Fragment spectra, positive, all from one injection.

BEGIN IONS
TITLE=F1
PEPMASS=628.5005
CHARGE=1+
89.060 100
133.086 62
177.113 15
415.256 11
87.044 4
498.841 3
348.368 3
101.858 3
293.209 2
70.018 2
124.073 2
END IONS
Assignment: Fragment formulas: 133.086 C6H13O3+, 89.060 C4H9O2+. Tentatively CCCCCCCCCCCCCCOCCOCCOCCOCCOCCOCCOCCOCCOCCO or a related isomer (C32H66O10, [M+NH4]+). Estimated probability 0.66. RT = 7.7 min.
Candidates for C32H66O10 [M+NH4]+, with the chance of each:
CCCCCCCCCCCCCCOCCOCCOCCOCCOCCOCCOCCOCCOCCO 0.66
other 0.34

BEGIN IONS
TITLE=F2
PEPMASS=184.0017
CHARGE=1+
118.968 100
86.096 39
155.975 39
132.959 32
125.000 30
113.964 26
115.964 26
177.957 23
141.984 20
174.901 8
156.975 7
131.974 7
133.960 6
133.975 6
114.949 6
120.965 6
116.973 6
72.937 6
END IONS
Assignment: Reads as inorganic or metal-containing ion. Estimated probability 0.80. RT = 7.7 min

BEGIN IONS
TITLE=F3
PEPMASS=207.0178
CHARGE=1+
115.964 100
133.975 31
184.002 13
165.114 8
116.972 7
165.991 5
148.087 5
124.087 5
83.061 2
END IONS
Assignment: Reads as inorganic or metal-containing ion. A better scan would help confirm this. Estimated probability 0.78. RT = 7.7 min

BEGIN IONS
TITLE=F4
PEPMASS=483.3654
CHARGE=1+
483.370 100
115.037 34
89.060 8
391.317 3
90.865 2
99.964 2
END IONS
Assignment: Fragments with one fitting formula: 89.060 C4H9O2+. Tentative formulas, best first: C26H52NaO6+ (79% of fragment height). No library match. RT = 7.7 min

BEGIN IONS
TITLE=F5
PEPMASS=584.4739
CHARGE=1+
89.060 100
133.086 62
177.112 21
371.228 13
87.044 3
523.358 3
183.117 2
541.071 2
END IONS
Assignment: Tentatively CCCCCCCCCCCCCCOCCOCCOCCOCCOCCOCCOCCOCCO or a related isomer (C30H62O9, [M+NH4]+). Estimated probability 0.60. RT = 7.7 min.
Candidates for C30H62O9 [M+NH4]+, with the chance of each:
CCCCCCCCCCCCCCOCCOCCOCCOCCOCCOCCOCCOCCO 0.60
other 0.40

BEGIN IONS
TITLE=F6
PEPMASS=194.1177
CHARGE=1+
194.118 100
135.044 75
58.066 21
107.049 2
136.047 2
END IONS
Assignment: Neutral losses: C3H9N to 135.044. [M]+ of C11H16NO2; best candidate, uncertain: (4-carboxyphenyl)methyl-trimethylazanium, C[N+](C)(C)Cc1ccc(C(=O)O)cc1. Estimated probability 0.58. RT = 7.7 min.
Candidates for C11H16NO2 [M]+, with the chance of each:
(4-carboxyphenyl)methyl-trimethylazanium, C[N+](C)(C)Cc1ccc(C(=O)O)cc1 0.58
(3-carboxyphenyl)methyl-trimethylazanium, C[N+](C)(C)Cc1cccc(C(=O)O)c1 0.06
other 0.36

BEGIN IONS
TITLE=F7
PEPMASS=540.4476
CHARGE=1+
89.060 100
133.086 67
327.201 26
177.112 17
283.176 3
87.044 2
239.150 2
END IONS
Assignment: Tentatively CCCCCCCCCCCCCCOCCOCCOCCOCCOCCOCCOCCO or a related isomer (C28H58O8, [M+NH4]+). Likely class: Organooxygen compounds. Estimated probability 0.60. RT = 7.7 min.
Candidates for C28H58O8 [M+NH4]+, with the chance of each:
CCCCCCCCCCCCCCOCCOCCOCCOCCOCCOCCOCCO 0.60
other 0.40

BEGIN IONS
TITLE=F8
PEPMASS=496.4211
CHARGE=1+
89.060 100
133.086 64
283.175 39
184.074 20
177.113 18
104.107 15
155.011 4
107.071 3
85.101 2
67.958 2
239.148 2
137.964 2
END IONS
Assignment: Likely formula C26H54O7 ([M+NH4]+, ion C26H58NO7+). Estimated probability 0.89. RT = 7.8 min.
Candidates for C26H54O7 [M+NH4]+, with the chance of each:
3,6,9,12,15,18-Hexaoxadotriacontan-1-ol, CCCCCCCCCCCCCCOCCOCCOCCOCCOCCOCCO 0.30
CCCCCCCCCCCCC(C)OCCOCCOCCOCCOCCOCCO (in silico) 0.07
other 0.63

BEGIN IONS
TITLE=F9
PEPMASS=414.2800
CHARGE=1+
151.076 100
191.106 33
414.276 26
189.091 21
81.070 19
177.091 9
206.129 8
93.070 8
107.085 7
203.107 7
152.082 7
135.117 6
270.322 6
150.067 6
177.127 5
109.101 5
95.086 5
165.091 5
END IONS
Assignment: Fragments with one fitting formula: 135.117 C10H15+, 109.101 C8H13+, 107.085 C8H11+, 93.070 C7H9+, 81.070 C6H9+. Formula: undetermined. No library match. RT = 7.8 min

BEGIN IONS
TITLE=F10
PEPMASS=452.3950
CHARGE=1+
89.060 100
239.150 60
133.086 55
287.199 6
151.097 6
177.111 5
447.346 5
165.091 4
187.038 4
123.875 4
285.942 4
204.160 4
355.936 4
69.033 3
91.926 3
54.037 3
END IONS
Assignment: Fragment formulas: 239.150 C10H23O6+, 151.097 C6H15O4+. [M+NH4]+ of C24H50O6; probably CCCCCCCCCCCCCCOCCOCCOCCOCCOCCO or a near isomer. Estimated probability 0.73. RT = 7.8 min.
Candidates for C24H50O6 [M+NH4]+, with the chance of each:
CCCCCCCCCCCCCCOCCOCCOCCOCCOCCO 0.73
other 0.27

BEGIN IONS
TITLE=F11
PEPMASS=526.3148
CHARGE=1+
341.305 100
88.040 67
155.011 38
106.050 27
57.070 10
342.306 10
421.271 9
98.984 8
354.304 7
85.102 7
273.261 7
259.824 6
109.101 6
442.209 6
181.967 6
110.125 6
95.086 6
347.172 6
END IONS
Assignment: Main product ions: 421.271 C21H42O6P+, 341.305 C21H41O3+, 155.011 C3H8O5P+, 106.050 C3H8NO3+, 88.040 C3H6NO2+, 57.070 C4H9+. Tentatively the lipid LPS 18:0 (C24H48NO9P, [M+H]+). Estimated probability 0.66. RT = 7.8 min

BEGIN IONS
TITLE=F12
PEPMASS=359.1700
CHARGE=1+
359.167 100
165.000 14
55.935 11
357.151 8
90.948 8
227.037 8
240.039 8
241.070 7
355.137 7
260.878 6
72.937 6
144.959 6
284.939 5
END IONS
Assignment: Likely iron adduct ion: FeC17H35O2S+. A better scan would help confirm this. Estimated probability 0.82. RT = 7.8 min

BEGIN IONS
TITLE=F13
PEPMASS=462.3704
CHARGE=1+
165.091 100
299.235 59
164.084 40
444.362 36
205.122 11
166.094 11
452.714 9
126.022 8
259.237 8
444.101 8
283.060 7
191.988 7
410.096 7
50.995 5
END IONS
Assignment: Neutral losses: H2O to 444.362. Tentative formulas, best first: C27H48N3O3+ (52% of fragment height). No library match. RT = 7.8 min

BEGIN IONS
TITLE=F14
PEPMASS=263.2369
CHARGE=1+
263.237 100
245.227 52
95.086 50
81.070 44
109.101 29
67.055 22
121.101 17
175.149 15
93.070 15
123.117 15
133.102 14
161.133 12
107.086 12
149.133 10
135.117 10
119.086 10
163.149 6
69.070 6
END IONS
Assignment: Neutral losses: H2O to 245.227. Ion formula C18H31O+; adduct and structure open. Estimated probability 1.00. RT = 7.9 min

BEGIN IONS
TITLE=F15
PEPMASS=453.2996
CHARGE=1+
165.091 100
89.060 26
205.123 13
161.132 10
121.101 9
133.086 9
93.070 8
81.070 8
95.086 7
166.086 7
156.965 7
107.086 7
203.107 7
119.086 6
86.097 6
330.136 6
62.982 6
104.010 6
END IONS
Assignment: Tentative composition C29H41O4+. Estimated probability 0.87. RT = 7.9 min

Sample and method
Species: Mus musculus
MS platform: Q Exactive
Preparation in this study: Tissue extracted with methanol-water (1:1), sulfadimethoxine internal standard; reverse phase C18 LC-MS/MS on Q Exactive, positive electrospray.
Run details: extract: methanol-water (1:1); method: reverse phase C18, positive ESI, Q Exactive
Data set: ABX 3D Mouse Plates 1-16
Tags: 3DMouse
